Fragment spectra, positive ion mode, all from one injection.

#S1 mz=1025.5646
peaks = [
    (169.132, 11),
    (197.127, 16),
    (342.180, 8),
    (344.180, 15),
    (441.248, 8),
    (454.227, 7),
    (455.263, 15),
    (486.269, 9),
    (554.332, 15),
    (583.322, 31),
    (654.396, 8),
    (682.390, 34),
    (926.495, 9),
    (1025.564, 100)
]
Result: Best ion formula, uncertain: C50H77N10O13+. Retention 381 s.
Peaks: 169.132 C9H17N2O+ | 197.127 C10H17N2O2+ | 926.495 C45H68N9O12+ (loss of C5H9NO) | 1025.564 C50H77N10O13+ precursor

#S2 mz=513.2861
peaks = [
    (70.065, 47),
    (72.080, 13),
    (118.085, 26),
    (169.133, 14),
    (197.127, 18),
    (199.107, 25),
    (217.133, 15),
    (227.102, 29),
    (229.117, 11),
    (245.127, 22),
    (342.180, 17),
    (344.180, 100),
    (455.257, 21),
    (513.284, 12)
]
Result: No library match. Formula: undetermined. Small ions: 118.085 C5H12NO2+, 72.080 C4H10N+, 70.065 C4H8N+. Retention 382 s.

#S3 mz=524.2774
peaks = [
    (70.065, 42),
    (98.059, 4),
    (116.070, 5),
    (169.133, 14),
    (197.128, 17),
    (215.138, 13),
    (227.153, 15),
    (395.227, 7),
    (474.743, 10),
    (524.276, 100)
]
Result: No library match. Formula: undetermined. Small ions: 116.070 C5H10NO2+, 70.065 C4H8N+. Retention 382 s.

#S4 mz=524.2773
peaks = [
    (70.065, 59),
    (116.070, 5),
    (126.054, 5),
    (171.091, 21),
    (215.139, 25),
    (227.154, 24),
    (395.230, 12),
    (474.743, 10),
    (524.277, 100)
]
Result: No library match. Formula: undetermined. Small ions: 116.070 C5H10NO2+, 70.065 C4H8N+. Retention 383 s.

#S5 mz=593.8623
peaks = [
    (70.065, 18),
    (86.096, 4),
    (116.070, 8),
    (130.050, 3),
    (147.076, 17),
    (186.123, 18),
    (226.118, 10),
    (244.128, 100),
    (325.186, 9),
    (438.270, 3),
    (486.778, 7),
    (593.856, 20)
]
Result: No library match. Formula: undetermined. Small ions: 116.070 C5H10NO2+, 70.065 C4H8N+. Retention 383 s.

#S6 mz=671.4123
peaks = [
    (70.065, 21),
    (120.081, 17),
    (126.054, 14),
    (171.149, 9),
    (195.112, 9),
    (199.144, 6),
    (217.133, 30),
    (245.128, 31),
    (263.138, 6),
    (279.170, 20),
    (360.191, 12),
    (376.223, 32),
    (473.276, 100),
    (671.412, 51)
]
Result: Tentatively CC(C)CC(NC(=O)C(Cc1ccccc1)NC(=O)C1CCCN1C(=O)C1CCCN1C(=O)C(NC(=O)C(N)C(C)C)C(C)C)C(=O)O or a related isomer (C35H54N6O7, [M+H]+). Class: Polypeptides. Retention 385 s.
Peaks: 70.065 C4H8N+ | 120.081 C8H10N+ | 126.054 C6H8NO2+ | 171.149 C9H19N2O+ | 195.112 C10H15N2O2+ | 199.144 C10H19N2O2+ | 217.133 C13H17N2O+ | 245.128 C14H17N2O2+ | 263.138 C14H19N2O3+ | 279.170 C15H23N2O3+ | 360.191 C19H26N3O4+ | 473.276 C25H37N4O5+ | 671.412 C35H55N6O7+ precursor
Structure candidates for C35H54N6O7 [M+H]+, most likely first: CC(C)CC(NC(=O)C(Cc1ccccc1)NC(=O)C1CCCN1C(=O)C1CCCN1C(=O)C(NC(=O)C(N)C(C)C)C(C)C)C(=O)O, p=0.56 | CCC(C)C(NC(=O)C(Cc1ccccc1)NC(=O)C1CCCN1C(=O)C1CCCN1C(=O)C(NC(=O)C(N)C(C)C)C(C)C)C(=O)O (in silico), p=0.05 | none of these, p=0.39

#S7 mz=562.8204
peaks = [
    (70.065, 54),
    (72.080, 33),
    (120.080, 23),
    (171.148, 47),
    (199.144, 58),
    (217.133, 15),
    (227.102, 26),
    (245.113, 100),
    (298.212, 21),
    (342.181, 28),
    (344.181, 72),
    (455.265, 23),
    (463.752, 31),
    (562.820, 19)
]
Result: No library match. Formula: undetermined. Small ions: 72.080 C4H10N+, 70.065 C4H8N+. Retention 386 s.

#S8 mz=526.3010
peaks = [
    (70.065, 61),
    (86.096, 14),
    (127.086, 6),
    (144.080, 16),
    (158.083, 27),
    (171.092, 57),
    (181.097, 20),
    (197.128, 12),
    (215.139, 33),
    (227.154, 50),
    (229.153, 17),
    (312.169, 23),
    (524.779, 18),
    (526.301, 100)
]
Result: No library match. Formula: undetermined. Small ions: 86.096 C5H12N+, 70.065 C4H8N+. Retention 386 s.

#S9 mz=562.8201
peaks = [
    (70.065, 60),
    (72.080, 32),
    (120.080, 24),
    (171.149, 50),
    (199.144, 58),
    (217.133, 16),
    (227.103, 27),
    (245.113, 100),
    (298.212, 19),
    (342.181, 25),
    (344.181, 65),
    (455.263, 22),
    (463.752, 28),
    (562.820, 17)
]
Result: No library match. Formula: undetermined. Small ions: 72.080 C4H10N+, 70.065 C4H8N+. Retention 387 s.

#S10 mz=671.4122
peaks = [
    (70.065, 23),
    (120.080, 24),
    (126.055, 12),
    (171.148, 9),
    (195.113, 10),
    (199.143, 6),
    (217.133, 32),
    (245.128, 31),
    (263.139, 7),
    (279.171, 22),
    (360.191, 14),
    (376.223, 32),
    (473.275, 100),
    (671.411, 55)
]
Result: Tentatively CC(C)CC(NC(=O)C(Cc1ccccc1)NC(=O)C1CCCN1C(=O)C1CCCN1C(=O)C(NC(=O)C(N)C(C)C)C(C)C)C(=O)O or a related isomer (C35H54N6O7, [M+H]+). Class: Polypeptides. Retention 388 s.
Peaks: 70.065 C4H8N+ | 120.080 C8H10N+ | 126.055 C6H8NO2+ | 171.148 C9H19N2O+ | 195.113 C10H15N2O2+ | 199.143 C10H19N2O2+ | 217.133 C13H17N2O+ | 245.128 C14H17N2O2+ | 263.139 C14H19N2O3+ | 473.275 C25H37N4O5+ | 671.411 C35H55N6O7+ precursor
Structure candidates for C35H54N6O7 [M+H]+, most likely first: CC(C)CC(NC(=O)C(Cc1ccccc1)NC(=O)C1CCCN1C(=O)C1CCCN1C(=O)C(NC(=O)C(N)C(C)C)C(C)C)C(=O)O, p=0.55 | CCC(C)C(NC(=O)C(Cc1ccccc1)NC(=O)C1CCCN1C(=O)C1CCCN1C(=O)C(NC(=O)C(N)C(C)C)C(C)C)C(=O)O (in silico), p=0.05 | none of these, p=0.40

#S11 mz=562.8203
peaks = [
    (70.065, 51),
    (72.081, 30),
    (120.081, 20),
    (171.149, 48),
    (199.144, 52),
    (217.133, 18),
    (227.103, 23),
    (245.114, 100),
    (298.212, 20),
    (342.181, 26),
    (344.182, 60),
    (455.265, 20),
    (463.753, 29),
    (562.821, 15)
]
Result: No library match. Formula: undetermined. Small ions: 120.081 C8H10N+, 72.081 C4H10N+, 70.065 C4H8N+. Retention 389 s.

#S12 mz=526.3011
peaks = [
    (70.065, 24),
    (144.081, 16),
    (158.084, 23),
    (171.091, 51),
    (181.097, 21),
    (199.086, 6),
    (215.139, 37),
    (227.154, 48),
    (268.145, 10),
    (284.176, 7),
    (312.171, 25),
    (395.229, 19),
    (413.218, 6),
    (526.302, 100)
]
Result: Best ion formula, uncertain: C28H40N5O5+. Retention 389 s.
Peaks: 70.065 C4H8N+ | 144.081 C10H10N+ | 171.091 C11H11N2+ | 181.097 C9H13N2O2+ | 199.086 C12H11N2O+ | 215.139 C10H19N2O3+ | 227.154 C15H19N2+ | 268.145 C16H18N3O+ | 312.171 C18H22N3O2+ | 526.302 C28H40N5O5+ precursor
Structure candidates for C28H39N5O5 [M+H]+, most likely first: CC(C)CC1NC(C(=O)NCC(=O)N2CCCC2C(=O)NC(C(=O)O)C(C)C)Cc2c[nH]c3cccc1c23 (in silico), p=0.11 | none of these, p=0.89

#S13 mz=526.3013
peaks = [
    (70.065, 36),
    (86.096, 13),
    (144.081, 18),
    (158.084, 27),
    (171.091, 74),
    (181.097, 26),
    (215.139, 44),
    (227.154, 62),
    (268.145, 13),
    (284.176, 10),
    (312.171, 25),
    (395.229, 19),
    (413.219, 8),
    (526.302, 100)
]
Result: Best ion formula, uncertain: C28H40N5O5+. Retention 391 s.
Peaks: 70.065 C4H8N+ | 86.096 C5H12N+ | 144.081 C10H10N+ | 171.091 C11H11N2+ | 181.097 C9H13N2O2+ | 215.139 C10H19N2O3+ | 227.154 C15H19N2+ | 312.171 C18H22N3O2+ | 526.302 C28H40N5O5+ precursor
Structure candidates for C28H39N5O5 [M+H]+, most likely first: CC(C)CC1NC(C(=O)NCC(=O)N2CCCC2C(=O)NC(C(=O)O)C(C)C)Cc2c[nH]c3cccc1c23 (in silico), p=0.11 | none of these, p=0.89

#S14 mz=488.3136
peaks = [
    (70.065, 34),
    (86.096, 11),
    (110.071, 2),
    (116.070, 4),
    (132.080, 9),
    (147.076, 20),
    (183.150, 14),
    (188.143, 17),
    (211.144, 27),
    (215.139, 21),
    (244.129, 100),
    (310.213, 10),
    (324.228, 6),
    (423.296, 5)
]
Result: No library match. Formula: undetermined. Small ions: 132.080 C9H10N+, 86.096 C5H12N+, 70.065 C4H8N+. Retention 392 s.

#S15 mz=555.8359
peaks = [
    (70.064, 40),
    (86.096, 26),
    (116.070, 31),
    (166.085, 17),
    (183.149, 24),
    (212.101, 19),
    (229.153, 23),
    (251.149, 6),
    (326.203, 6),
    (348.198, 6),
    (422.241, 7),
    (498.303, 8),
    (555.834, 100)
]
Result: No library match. Formula: undetermined. Small ions: 116.070 C5H10NO2+, 86.096 C5H12N+, 70.064 C4H8N+. Retention 397 s.

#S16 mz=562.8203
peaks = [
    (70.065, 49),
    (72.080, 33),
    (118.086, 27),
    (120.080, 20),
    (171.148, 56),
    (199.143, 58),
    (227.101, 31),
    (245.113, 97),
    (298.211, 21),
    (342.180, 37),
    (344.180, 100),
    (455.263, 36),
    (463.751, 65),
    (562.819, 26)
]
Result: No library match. Formula: undetermined. Small ions: 118.086 C5H12NO2+, 72.080 C4H10N+, 70.065 C4H8N+. Retention 398 s.

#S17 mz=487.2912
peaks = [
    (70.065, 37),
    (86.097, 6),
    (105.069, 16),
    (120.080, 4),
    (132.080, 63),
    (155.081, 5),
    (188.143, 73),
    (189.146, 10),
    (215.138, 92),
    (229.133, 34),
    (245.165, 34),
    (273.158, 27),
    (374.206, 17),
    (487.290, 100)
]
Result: C26H39N4O5+; most likely C26H38N4O5 as [M+H]+. No structure assigned. Retention 398 s.
Peaks: 70.065 C4H8N+ | 86.097 C5H12N+ | 105.069 C8H9+ | 120.080 C8H10N+ | 132.080 C9H10N+ | 155.081 C7H11N2O2+ | 188.143 C13H18N+ | 215.138 C10H19N2O3+ | 229.133 C14H17N2O+ | 245.165 C15H21N2O+ | 273.158 C16H21N2O2+ | 374.206 C20H28N3O4+ | 487.290 C26H39N4O5+ precursor

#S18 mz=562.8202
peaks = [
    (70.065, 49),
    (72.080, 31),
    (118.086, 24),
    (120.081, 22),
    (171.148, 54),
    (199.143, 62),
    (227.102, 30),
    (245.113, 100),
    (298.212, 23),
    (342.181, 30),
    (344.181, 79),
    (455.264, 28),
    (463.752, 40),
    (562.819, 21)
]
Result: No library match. Formula: undetermined. Small ions: 120.081 C8H10N+, 118.086 C5H12NO2+, 72.080 C4H10N+, 70.065 C4H8N+. Retention 401 s.

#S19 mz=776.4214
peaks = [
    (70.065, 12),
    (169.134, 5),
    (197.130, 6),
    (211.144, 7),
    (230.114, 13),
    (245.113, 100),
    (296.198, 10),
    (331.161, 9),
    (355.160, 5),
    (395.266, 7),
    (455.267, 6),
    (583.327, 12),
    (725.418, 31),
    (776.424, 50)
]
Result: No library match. Formula: undetermined. Small ions: 169.134 C9H17N2O+, 70.065 C4H8N+. Retention 409 s.

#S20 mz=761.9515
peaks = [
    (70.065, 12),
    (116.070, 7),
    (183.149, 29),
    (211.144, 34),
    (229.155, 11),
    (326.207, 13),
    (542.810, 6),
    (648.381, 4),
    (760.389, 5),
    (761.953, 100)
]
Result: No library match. Formula: undetermined. Small ions: 116.070 C5H10NO2+, 70.065 C4H8N+. Retention 410 s.

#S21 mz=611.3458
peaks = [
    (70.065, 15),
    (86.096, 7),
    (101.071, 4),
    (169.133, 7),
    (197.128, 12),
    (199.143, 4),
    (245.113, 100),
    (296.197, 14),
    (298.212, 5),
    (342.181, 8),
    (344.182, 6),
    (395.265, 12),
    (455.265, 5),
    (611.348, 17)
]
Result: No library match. Formula: undetermined. Small ions: 86.096 C5H12N+, 70.065 C4H8N+. Retention 412 s.

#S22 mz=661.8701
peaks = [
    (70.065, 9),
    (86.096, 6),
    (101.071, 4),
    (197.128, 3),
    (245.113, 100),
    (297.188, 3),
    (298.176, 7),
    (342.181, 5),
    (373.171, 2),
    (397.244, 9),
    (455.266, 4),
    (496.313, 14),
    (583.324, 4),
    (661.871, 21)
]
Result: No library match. Formula: undetermined. Small ions: 86.096 C5H12N+, 70.065 C4H8N+. Retention 412 s.

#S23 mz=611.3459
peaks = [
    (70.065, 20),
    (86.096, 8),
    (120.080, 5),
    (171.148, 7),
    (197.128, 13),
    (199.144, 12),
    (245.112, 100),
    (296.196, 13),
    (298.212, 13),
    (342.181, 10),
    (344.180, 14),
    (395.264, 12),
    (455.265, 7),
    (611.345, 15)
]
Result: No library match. Formula: undetermined. Small ions: 86.096 C5H12N+, 70.065 C4H8N+. Retention 415 s.

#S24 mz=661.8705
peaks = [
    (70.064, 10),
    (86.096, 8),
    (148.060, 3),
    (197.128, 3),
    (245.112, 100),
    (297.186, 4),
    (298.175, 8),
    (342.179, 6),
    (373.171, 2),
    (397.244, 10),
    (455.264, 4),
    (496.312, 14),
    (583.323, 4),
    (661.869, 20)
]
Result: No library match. Formula: undetermined. Small ions: 86.096 C5H12N+, 70.064 C4H8N+. Retention 415 s.

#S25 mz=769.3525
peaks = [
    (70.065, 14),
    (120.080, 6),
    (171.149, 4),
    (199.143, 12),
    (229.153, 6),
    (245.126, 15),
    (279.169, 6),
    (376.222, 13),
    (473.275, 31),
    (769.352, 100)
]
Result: C39H50N6NaO9+; most likely C39H50N6O9 as [M+Na]+. No structure assigned. Another ion of the same compound would help confirm this. Retention 421 s.
Peaks: 70.065 C4H8N+ | 120.080 C8H10N+ | 171.149 C9H19N2O+ | 769.352 C39H50N6NaO9+ precursor

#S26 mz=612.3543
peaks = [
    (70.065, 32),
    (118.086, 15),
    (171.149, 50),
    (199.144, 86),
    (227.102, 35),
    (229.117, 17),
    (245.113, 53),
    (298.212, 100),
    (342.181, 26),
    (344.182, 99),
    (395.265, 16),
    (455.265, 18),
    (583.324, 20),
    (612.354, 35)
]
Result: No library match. Formula: undetermined. Small ions: 118.086 C5H12NO2+, 70.065 C4H8N+. Retention 425 s.

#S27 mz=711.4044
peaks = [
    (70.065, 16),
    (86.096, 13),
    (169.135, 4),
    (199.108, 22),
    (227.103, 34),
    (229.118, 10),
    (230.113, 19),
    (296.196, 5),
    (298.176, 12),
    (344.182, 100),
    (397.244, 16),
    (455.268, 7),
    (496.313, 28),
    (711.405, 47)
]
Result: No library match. Formula: undetermined. Small ions: 86.096 C5H12N+, 70.065 C4H8N+. Retention 425 s.

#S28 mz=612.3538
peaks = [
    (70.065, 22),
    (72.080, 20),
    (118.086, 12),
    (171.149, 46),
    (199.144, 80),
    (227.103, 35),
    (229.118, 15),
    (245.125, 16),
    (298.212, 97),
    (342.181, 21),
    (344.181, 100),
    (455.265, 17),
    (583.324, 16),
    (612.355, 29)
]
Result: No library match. Formula: undetermined. Small ions: 118.086 C5H12NO2+, 72.080 C4H10N+, 70.065 C4H8N+. Retention 426 s.

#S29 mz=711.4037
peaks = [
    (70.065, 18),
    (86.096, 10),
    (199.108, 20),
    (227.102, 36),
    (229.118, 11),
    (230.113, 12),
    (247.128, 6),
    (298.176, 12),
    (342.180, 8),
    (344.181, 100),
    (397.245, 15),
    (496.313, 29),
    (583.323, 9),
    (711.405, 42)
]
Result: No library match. Formula: undetermined. Small ions: 86.096 C5H12N+, 70.065 C4H8N+. Retention 427 s.

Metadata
Organism or sample type: Burkholderia ambifaria
Mass spectrometer: impact II
Medium: LB
Extract: solid-phase extraction
Time: 48 h
Strain: HI4274
Study: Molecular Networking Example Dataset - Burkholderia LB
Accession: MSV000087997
